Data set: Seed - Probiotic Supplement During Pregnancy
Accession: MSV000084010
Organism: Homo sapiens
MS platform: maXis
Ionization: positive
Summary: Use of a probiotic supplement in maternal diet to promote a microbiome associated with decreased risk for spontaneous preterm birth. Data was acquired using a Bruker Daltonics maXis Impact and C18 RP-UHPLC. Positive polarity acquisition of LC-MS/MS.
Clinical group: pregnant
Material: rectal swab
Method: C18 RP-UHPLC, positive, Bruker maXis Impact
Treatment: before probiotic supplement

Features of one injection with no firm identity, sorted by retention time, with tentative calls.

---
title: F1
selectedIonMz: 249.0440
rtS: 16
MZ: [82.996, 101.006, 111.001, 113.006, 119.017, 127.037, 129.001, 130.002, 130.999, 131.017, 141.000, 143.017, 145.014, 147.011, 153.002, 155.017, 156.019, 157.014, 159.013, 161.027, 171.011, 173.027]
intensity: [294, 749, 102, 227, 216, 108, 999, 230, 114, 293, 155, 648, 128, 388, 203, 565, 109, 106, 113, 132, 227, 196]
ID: Tentative formulas, best first: C10H9N4O2S+ 0.72; C9H13O6S+ 0.21. The first would be C10H8N4O2S as [M+H]+. Assuming C10H9N4O2S+: assigned ions: 155.017 C7H7O2S+, 153.002 C7H5O2S+, 143.017 C6H7O2S+, 141.000 C6H5O2S+, 129.001 C5H5O2S+, 113.006 C5H5OS+, 111.001 C4H3N2S+, 101.006 C4H5OS+, 82.996 C4H3S+. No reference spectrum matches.

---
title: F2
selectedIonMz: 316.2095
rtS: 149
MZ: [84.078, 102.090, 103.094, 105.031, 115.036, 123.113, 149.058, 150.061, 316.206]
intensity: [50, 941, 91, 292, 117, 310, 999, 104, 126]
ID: Ion formula probably C16H30NO5+. A better scan would help confirm this. Some main peaks are unassigned, so the spectrum may be mixed.

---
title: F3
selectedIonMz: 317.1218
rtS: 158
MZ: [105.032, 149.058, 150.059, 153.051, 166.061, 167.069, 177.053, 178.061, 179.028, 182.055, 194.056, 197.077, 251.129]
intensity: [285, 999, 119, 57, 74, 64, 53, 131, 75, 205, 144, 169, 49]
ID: Ion formula probably C14H21O8+. A better scan would help confirm this. Some main peaks are unassigned, so the spectrum may be mixed.

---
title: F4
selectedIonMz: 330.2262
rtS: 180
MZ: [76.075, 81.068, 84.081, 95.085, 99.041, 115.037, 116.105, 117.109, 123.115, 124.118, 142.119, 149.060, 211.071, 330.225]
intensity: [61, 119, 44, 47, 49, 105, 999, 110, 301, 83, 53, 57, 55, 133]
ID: Ion formula probably C17H32NO5+. A better scan would help confirm this.

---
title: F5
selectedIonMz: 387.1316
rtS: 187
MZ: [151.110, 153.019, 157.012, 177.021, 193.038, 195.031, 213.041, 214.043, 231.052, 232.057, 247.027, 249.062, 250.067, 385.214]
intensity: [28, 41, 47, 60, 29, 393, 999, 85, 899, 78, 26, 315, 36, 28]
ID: Tentative formulas, best first: C18H19N4O6+ 0.13. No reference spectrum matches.

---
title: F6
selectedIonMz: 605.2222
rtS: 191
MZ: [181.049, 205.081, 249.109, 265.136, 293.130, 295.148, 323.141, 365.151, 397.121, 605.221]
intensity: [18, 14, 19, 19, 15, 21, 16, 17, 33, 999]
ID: Ion formula C28H38NaO13+; adduct and structure open. A better scan would help confirm this.
Assigned peaks: 249.109: C12H18NaO4+; 605.221: C28H38NaO13+ (precursor)

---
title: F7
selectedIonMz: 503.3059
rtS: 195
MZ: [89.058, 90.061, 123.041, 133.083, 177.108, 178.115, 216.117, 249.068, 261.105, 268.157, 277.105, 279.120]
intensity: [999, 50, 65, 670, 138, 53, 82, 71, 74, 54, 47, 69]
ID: Ion formula probably C22H47O12+. A better scan would help confirm this. Some main peaks are unassigned, so the spectrum may be mixed.

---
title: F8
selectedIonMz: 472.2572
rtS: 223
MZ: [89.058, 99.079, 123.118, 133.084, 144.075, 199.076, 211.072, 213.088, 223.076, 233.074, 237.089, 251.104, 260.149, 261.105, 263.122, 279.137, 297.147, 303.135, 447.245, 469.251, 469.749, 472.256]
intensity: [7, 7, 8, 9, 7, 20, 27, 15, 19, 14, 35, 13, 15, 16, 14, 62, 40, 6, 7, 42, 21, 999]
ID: Small ions: 123.118 C9H15+, 89.058 C4H9O2+. Formula: undetermined. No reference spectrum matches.
